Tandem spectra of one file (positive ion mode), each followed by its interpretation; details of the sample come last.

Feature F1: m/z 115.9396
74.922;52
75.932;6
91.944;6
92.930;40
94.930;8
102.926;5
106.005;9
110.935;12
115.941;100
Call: Reads as inorganic or metal-containing ion. RT 428 s.

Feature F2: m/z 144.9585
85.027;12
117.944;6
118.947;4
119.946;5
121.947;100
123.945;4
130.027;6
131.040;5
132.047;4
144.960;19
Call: Reads as inorganic or metal-containing ion. RT 468 s.

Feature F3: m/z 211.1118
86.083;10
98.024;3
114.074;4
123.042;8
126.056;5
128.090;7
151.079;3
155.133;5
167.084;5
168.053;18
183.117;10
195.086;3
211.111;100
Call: Neutral losses: CO to 183.117. RT 471 s.

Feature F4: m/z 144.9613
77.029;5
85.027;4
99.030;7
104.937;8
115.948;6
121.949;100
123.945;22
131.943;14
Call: Reads as inorganic or metal-containing ion. RT 478 s.

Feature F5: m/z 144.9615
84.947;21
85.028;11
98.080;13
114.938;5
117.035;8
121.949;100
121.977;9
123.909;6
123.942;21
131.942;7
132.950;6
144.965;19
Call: Reads as inorganic or metal-containing ion. This scan alone may not settle the call. RT 480 s.

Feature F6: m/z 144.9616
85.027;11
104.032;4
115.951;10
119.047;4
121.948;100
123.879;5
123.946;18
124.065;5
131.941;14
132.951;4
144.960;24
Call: Reads as inorganic or metal-containing ion. RT 481 s.

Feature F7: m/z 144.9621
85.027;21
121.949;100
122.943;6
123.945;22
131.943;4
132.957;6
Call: Reads as inorganic or metal-containing ion. RT 483 s.

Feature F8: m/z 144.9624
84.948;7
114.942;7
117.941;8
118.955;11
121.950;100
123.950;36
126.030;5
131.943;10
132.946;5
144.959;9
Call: Reads as inorganic or metal-containing ion. RT 489 s.

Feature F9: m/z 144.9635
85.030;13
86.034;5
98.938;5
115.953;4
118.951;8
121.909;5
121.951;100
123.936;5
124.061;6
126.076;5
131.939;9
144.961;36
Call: Reads as inorganic or metal-containing ion. This scan alone may not settle the call. RT 499 s.

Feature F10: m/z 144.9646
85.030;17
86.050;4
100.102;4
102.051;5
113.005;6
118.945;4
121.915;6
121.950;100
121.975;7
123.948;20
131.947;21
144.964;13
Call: Reads as inorganic or metal-containing ion. RT 500 s.

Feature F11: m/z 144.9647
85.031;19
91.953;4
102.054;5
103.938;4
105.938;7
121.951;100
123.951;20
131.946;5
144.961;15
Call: Reads as inorganic or metal-containing ion. RT 501 s.

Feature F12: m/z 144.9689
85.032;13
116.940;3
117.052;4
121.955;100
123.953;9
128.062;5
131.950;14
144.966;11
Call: Reads as inorganic or metal-containing ion. RT 530 s.

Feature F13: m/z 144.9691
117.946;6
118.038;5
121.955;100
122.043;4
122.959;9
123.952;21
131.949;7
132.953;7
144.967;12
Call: Reads as inorganic or metal-containing ion. RT 532 s.

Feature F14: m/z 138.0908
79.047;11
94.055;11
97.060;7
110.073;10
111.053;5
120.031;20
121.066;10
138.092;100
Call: Tentative composition C8H12NO+. RT 532 s.

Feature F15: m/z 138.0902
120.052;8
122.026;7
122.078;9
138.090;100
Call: Tentative composition C8H12NO+. This scan alone may not settle the call. RT 533 s.

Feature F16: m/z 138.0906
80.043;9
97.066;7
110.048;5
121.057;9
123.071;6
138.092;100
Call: Tentative composition C8H12NO+. RT 534 s.

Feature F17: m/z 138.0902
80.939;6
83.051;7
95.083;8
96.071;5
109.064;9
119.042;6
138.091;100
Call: Tentative composition C8H12NO+. This scan alone may not settle the call. RT 535 s.

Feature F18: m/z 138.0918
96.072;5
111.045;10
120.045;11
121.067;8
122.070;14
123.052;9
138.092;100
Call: Composition C8H12NO+; not identified further. This scan alone may not settle the call. RT 538 s.

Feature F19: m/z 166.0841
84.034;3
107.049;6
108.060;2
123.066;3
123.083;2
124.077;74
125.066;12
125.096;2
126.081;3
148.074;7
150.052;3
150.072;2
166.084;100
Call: Neutral losses: H2O to 148.074. Fragments with one fitting formula: 124.077 C7H10NO+. Formula candidates: C7H13NNaO2+, score 0.10. RT 539 s.

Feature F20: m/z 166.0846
83.054;8
84.037;8
107.051;3
108.051;6
120.065;3
123.077;4
124.076;94 <C7H10NO+ loss of C2H2O>
125.061;6 <C7H9O2+ loss of C2H3N>
125.074;8
139.123;5
140.958;3
148.071;13
150.102;3
166.084;100 <C9H12NO2+ (precursor)>
Call: Likely formula C9H11NO2 ([M+H]+, ion C9H12NO2+). This scan alone may not settle the call. RT 540 s.
Ranked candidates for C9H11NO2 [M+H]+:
  Methacetin, COc1ccc(NC(C)=O)cc1 0.31
  2-acetamido-4-methylphenol, CC(=O)Nc1cc(C)ccc1O 0.04
  N-(2-Methoxyphenyl)acetamide, COc1ccccc1NC(C)=O 0.03
  not listed 0.62

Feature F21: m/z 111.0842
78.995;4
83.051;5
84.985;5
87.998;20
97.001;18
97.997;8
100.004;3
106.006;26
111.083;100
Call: Neutral losses: C2H4 to 83.051. RT 558 s.

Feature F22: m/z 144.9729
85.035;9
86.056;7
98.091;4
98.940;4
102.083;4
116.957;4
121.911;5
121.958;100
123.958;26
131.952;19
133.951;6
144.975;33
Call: Reads as inorganic or metal-containing ion. RT 562 s.

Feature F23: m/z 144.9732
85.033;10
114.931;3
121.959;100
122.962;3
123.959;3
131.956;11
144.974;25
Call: Reads as inorganic or metal-containing ion. RT 565 s.

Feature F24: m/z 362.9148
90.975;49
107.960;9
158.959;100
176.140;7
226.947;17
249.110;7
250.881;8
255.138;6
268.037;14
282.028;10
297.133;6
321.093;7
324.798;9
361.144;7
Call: Reads as inorganic or metal-containing ion. RT 595 s.

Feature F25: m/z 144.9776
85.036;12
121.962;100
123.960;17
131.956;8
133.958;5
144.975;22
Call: Reads as inorganic or metal-containing ion. This scan alone may not settle the call. RT 596 s.

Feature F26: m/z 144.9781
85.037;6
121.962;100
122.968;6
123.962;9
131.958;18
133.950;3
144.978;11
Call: Reads as inorganic or metal-containing ion. This scan alone may not settle the call. RT 597 s.

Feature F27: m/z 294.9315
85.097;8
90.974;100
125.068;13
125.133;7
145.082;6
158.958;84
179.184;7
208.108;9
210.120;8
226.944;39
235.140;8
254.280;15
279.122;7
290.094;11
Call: Reads as inorganic or metal-containing ion. This scan alone may not settle the call. RT 597 s.

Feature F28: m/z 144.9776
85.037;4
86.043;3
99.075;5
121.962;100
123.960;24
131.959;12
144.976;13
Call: Reads as inorganic or metal-containing ion. RT 598 s.

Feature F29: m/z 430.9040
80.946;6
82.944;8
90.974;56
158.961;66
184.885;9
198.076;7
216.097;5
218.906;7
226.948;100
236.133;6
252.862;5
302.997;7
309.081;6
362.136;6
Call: Reads as inorganic or metal-containing ion. RT 598 s.

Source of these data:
Study organism: Escherichia coli
Mass spectrometer: maXis 4G
Study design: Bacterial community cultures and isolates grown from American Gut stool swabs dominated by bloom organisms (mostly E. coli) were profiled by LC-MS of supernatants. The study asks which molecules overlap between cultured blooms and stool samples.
Material: culture supernatant
Medium: tryptic soy broth
Extract: solid-phase extraction, methanol eluate
Project: AMG Bloom Attack
